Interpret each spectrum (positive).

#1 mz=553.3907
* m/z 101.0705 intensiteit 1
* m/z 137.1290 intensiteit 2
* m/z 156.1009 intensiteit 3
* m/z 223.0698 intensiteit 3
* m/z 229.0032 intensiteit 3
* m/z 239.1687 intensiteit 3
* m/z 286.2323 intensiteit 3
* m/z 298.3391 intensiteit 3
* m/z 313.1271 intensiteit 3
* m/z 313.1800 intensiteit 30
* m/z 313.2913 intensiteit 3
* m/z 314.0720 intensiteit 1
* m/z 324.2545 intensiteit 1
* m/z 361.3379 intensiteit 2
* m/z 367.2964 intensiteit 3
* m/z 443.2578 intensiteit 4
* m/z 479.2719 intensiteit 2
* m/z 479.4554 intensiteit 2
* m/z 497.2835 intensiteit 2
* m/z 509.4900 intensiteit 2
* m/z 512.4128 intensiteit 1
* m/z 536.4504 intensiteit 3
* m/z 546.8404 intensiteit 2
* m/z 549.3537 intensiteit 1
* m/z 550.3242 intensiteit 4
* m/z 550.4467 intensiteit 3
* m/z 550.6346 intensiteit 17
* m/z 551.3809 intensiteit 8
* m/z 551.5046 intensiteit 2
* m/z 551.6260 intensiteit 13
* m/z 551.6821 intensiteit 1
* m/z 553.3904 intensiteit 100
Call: Best ion formula, uncertain: C33H54NaO5+. A better scan would help confirm this. RT 9.0 min.

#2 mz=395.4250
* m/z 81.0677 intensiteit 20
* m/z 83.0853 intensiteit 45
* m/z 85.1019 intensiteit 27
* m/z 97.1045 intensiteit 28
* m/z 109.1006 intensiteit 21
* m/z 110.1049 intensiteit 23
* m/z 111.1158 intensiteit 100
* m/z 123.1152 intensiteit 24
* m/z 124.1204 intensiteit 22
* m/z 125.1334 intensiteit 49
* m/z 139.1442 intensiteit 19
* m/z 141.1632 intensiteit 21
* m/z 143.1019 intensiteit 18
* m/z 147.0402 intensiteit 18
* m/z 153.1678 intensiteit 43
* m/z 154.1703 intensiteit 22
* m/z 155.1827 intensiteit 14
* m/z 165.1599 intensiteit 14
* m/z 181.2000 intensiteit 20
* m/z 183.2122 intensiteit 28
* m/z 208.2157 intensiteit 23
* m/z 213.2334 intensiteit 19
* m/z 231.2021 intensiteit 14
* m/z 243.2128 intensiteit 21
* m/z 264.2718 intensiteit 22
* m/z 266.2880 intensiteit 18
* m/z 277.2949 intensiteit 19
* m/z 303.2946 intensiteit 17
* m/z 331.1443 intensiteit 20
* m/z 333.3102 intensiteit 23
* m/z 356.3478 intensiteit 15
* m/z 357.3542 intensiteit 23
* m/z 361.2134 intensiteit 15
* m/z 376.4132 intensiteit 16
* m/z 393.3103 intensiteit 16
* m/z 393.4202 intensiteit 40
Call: Best ion formula, uncertain: C27H55O+. A better scan would help confirm this. Much of the strong signal is not assigned to this ion. RT 9.1 min.

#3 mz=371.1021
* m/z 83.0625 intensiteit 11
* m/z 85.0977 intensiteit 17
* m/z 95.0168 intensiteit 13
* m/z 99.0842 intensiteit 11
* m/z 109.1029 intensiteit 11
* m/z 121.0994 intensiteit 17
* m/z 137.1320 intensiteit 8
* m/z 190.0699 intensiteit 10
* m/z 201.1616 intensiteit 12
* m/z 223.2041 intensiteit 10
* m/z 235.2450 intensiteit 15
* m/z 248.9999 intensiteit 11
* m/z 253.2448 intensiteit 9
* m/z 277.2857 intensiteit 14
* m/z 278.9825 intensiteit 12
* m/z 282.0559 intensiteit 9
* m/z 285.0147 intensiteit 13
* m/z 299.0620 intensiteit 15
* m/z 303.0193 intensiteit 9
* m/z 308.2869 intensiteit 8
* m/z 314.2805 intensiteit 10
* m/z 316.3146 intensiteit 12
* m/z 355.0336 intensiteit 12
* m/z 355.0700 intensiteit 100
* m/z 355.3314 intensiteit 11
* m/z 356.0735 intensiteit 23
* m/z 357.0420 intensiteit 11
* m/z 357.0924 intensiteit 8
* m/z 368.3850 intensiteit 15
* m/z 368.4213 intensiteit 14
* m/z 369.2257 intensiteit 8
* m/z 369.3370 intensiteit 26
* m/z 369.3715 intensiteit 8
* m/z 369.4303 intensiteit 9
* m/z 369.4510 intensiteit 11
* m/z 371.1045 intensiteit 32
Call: Reads as siloxane background ion. A better scan would help confirm this. RT 9.1 min.

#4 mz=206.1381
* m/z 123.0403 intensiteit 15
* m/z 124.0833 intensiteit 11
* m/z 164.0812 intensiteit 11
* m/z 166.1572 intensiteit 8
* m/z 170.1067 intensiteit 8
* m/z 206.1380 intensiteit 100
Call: Best ion formula, uncertain: C9H20NO4+. A better scan would help confirm this. RT 9.1 min.

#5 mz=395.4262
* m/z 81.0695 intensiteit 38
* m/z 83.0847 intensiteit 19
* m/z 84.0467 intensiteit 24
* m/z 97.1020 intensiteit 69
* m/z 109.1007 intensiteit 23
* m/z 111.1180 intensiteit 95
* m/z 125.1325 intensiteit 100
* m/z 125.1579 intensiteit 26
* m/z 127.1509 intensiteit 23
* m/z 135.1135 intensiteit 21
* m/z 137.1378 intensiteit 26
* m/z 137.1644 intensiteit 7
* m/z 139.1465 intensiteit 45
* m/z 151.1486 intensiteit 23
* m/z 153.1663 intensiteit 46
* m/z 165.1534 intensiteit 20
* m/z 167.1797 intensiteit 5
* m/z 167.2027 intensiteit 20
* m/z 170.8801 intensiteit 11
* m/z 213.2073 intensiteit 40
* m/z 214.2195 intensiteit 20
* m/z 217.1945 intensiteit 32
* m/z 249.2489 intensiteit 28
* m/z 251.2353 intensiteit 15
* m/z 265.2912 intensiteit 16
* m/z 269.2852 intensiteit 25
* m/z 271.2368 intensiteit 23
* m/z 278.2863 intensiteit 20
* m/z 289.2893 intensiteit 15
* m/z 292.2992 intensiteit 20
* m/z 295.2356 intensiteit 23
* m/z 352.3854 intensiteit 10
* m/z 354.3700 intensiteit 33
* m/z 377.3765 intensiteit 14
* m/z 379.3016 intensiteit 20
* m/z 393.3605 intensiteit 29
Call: Best ion formula, uncertain: C27H55O+. A better scan would help confirm this. Much of the strong signal is not assigned to this ion. RT 9.1 min.

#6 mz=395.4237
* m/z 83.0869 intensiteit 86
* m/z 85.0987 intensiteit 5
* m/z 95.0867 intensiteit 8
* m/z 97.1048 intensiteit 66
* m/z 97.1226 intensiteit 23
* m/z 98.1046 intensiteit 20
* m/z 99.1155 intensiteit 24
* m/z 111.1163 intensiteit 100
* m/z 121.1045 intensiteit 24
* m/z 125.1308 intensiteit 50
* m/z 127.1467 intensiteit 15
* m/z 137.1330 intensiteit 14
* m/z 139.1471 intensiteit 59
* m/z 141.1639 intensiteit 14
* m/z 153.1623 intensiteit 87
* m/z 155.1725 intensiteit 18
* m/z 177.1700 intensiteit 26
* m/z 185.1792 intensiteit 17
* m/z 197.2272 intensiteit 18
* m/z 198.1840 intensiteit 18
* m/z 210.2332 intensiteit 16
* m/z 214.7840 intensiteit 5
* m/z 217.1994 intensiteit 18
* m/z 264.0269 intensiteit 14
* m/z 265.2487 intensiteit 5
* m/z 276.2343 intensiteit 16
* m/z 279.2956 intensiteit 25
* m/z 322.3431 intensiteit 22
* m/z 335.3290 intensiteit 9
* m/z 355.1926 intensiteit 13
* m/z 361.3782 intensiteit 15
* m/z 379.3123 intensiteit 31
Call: Best ion formula, uncertain: C27H55O+. A better scan would help confirm this. RT 9.1 min.

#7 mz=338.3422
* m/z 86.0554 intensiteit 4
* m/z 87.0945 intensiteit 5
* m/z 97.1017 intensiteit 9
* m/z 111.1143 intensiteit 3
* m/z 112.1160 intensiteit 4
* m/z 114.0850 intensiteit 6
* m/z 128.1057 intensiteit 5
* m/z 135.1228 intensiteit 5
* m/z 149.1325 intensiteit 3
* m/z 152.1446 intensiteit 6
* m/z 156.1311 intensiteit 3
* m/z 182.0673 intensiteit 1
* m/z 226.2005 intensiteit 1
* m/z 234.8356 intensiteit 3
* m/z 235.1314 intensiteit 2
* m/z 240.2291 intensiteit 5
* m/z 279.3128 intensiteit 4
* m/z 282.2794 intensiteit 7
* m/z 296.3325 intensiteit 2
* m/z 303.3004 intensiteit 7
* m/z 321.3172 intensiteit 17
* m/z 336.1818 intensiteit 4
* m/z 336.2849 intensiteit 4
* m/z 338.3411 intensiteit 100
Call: Tentatively the lipid FA 22:1 amide (C22H43NO, [M+H]+). RT 9.2 min.

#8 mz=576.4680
* m/z 123.0097 intensiteit 10
* m/z 124.1195 intensiteit 3
* m/z 291.2000 intensiteit 13 <C15H31O3S+>
* m/z 293.1890 intensiteit 4
* m/z 345.2079 intensiteit 8
* m/z 531.3503 intensiteit 4
* m/z 531.4081 intensiteit 100 <C30H59O5S+ (loss of C2H7N)>
* m/z 532.4105 intensiteit 36
* m/z 533.4070 intensiteit 9
Call: Best ion formula, uncertain: C32H66NO5S+. A better scan would help confirm this. RT 9.2 min.

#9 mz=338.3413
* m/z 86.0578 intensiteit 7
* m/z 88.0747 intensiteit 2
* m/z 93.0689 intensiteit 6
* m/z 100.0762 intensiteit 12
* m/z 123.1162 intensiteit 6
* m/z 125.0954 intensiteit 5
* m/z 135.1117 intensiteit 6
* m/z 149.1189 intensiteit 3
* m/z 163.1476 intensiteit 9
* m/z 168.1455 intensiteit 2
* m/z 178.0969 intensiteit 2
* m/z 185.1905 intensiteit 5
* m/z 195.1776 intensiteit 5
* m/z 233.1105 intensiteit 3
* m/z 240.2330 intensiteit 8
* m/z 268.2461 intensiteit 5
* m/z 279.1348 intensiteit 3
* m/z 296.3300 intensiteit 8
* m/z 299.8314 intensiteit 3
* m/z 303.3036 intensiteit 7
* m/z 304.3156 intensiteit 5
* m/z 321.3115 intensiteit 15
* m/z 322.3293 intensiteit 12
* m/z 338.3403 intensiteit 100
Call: Ion C22H44NO+, likely [M+H]+ of C22H43NO; structure open. RT 9.2 min.

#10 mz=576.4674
* m/z 123.0102 intensiteit 9 <C3H7O3S+>
* m/z 177.0224 intensiteit 4
* m/z 239.9982 intensiteit 3
* m/z 240.9768 intensiteit 3
* m/z 245.1864 intensiteit 3
* m/z 273.1833 intensiteit 3
* m/z 282.2755 intensiteit 6
* m/z 291.1999 intensiteit 13 <C15H31O3S+>
* m/z 292.1952 intensiteit 4 <C14H30NO3S+>
* m/z 300.9679 intensiteit 3
* m/z 345.2053 intensiteit 7
* m/z 363.2288 intensiteit 3
* m/z 375.2106 intensiteit 3
* m/z 516.4539 intensiteit 6
* m/z 523.9377 intensiteit 3
* m/z 531.4079 intensiteit 100 <C30H59O5S+ (loss of C2H7N)>
* m/z 532.4147 intensiteit 43
* m/z 533.4021 intensiteit 10
* m/z 534.4022 intensiteit 7
* m/z 573.5213 intensiteit 4
* m/z 574.5239 intensiteit 3
* m/z 576.4591 intensiteit 4 <C32H66NO5S+ (precursor)>
Call: Best ion formula, uncertain: C32H66NO5S+. A better scan would help confirm this. RT 9.2 min.

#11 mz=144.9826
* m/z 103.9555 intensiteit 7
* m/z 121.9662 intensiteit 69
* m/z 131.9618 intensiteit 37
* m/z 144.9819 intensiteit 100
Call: Reads as inorganic or metal-containing ion. RT 9.2 min.

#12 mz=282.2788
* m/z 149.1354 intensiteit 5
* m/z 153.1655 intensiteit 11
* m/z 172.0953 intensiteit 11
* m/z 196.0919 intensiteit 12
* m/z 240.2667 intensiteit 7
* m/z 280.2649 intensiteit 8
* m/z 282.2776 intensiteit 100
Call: Best ion formula, uncertain: C18H36NO+. RT 9.2 min.

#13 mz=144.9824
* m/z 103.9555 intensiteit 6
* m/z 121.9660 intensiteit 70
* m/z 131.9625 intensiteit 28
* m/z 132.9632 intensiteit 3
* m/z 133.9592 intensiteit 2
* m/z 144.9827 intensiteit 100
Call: Reads as inorganic or metal-containing ion. A better scan would help confirm this. RT 9.2 min.

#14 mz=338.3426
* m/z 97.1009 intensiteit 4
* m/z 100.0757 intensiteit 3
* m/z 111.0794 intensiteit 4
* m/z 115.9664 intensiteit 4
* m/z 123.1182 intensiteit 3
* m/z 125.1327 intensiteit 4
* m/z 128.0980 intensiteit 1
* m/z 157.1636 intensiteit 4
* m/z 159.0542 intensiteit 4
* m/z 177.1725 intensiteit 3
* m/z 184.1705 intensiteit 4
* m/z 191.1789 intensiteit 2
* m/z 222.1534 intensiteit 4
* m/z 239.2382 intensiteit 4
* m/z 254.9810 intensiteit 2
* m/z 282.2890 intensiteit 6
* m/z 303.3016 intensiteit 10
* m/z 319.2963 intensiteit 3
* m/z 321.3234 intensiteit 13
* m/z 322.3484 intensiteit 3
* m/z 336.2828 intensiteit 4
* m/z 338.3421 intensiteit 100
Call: Best ion formula, uncertain: C22H44NO+. RT 9.2 min.

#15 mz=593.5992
* m/z 228.1336 intensiteit 4
* m/z 237.0790 intensiteit 3
* m/z 268.9778 intensiteit 5
* m/z 299.3042 intensiteit 7 <C18H39N2O+>
* m/z 309.3268 intensiteit 26 <C20H41N2+>
* m/z 310.3083 intensiteit 100 <C20H40NO+>
* m/z 311.3150 intensiteit 17
* m/z 312.1757 intensiteit 5
* m/z 312.3100 intensiteit 5
* m/z 327.3399 intensiteit 26
* m/z 328.3488 intensiteit 15
* m/z 338.3428 intensiteit 3
* m/z 355.0730 intensiteit 7
* m/z 405.3012 intensiteit 4
* m/z 405.3779 intensiteit 3
* m/z 491.4921 intensiteit 4
* m/z 516.3737 intensiteit 3
* m/z 551.3825 intensiteit 3
* m/z 552.3765 intensiteit 6
* m/z 559.5652 intensiteit 3
* m/z 593.5926 intensiteit 44 <C38H77N2O2+ (precursor)>
Call: Ion C38H77N2O2+, likely [M+H]+ of C38H76N2O2; structure open. A better scan would help confirm this. RT 9.2 min.
Candidates for C38H76N2O2 [M+H]+, with the chance of each: CCCCCCCCCCCCCCCCCC(=O)NCCNC(=O)CCCCCCCCCCCCCCCCC: 0.41; CC(C)CCCCCCCCCCCCCCC(=O)NCCNC(=O)CCCCCCCCCCCCCCC(C)C: 0.05; none of these: 0.54

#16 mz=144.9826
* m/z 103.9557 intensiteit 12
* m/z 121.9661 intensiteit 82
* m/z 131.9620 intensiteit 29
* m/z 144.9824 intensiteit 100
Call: Reads as inorganic or metal-containing ion. RT 9.3 min.

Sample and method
Organism: Homo sapiens
Mass spectrometer: maXis
Run details: extract: methanol-water (4:1); method: C18 reverse phase, ESI positive, maXis; material: saliva; clinical group: severe dental caries; dentition stage: Mixed
Dataset: Children Saliva
